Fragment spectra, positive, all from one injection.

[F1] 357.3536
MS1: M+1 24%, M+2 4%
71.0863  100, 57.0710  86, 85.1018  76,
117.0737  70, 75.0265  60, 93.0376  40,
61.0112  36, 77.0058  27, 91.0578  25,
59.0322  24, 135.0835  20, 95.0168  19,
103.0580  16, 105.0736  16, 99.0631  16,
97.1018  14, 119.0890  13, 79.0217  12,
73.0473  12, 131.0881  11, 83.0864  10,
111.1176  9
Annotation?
Low-mass fragments fit 111.1176 C8H15+, 97.1018 C7H13+, 85.1018 C6H13+. It comes off at 23.0 min. Collision energy 30.

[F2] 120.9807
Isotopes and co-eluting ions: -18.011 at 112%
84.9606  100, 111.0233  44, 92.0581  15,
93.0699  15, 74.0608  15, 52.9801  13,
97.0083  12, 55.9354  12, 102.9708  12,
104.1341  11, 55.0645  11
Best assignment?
Probably not a sample metabolite as such: calcium adduct ion, CaC2H4NONa+. A better scan would help confirm this. Estimated probability 0.72. It comes off at 23.0 min. Collision energy 30.

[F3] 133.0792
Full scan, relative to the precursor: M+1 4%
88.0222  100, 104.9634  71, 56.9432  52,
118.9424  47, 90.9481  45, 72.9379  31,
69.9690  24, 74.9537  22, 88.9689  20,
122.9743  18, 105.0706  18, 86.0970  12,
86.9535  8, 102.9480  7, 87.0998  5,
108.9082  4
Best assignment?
Tentative composition C5H13N2S+. Some main peaks are unassigned, so the spectrum may be mixed. It comes off at 23.0 min. Collision energy 30.

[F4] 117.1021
72.0452  100 [C3H6NO+ (loss of C2H7N)], 84.9605  42, 88.0764  34 [C4H10NO+ (loss of CH3N)],
70.0657  30 [C4H8N+ (loss of CH5NO)], 117.1026  8 [C5H13N2O+ (precursor)], 58.0660  5 [C3H8N+ (loss of C2H5NO)],
84.0447  5, 105.0696  4
What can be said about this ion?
Likely formula C5H12N2O ([M+H]+, ion C5H13N2O+). Estimated probability 0.90. The spectrum may be mixed. It comes off at 23.0 min. Collision energy 30.
Structure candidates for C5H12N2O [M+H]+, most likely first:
  56% Tetramethylurea, CN(C)C(=O)N(C)C
  44% something else

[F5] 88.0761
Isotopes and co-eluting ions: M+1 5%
88.0763  100 [C4H10NO+ (precursor)], 70.0657  26 [C4H8N+ (loss of H2O)], 72.9987  2,
56.0501  1 [C3H6N+ (loss of CH4O)], 68.0504  1, 58.0659  1
Annotation?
Ion formula C4H10NO+; adduct and structure open. Estimated probability 0.92. It comes off at 23.0 min. Collision energy 30.
Structure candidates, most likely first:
  28% Diethanolamine, OCCNCCO as [M+H-H2O]+
  5% 1,2-dimethylaziridin-2-ol, CN1CC1(C)O as [M+H]+
  4% 2-(1-Aziridinyl)ethanol, OCCN1CC1 as [M+H]+
  63% something else

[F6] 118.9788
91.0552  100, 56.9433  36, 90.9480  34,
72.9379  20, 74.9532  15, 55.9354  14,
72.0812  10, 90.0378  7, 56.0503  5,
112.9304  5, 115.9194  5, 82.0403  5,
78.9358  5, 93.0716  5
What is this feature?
Likely inorganic or metal-containing ion. Estimated probability 0.80. It comes off at 23.0 min. Collision energy 30.

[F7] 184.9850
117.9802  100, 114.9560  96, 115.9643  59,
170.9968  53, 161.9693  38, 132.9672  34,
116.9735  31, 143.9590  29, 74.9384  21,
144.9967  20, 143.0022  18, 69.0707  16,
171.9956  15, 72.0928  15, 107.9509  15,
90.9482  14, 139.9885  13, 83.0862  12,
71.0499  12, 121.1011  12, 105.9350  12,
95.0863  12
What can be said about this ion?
Likely inorganic or metal-containing ion. Estimated probability 0.80. It comes off at 23.0 min. Collision energy 30.

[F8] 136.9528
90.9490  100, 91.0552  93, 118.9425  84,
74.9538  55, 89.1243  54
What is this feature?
Likely inorganic or metal-containing ion. Estimated probability 0.80. It comes off at 23.0 min. Collision energy 30.

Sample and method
Organism: Homo sapiens
Mass spectrometer: Agilent 6545 QTOF
Sample: extract: 80% methanol; material: breast cancer cells; genotype: control (empty vector); strain: MDA-MB-231; chromatography: Reversed phase; Agilent InfityLab Poroshell 120 SB-C18 (100 x 2.1mm, 2.7um)
Project: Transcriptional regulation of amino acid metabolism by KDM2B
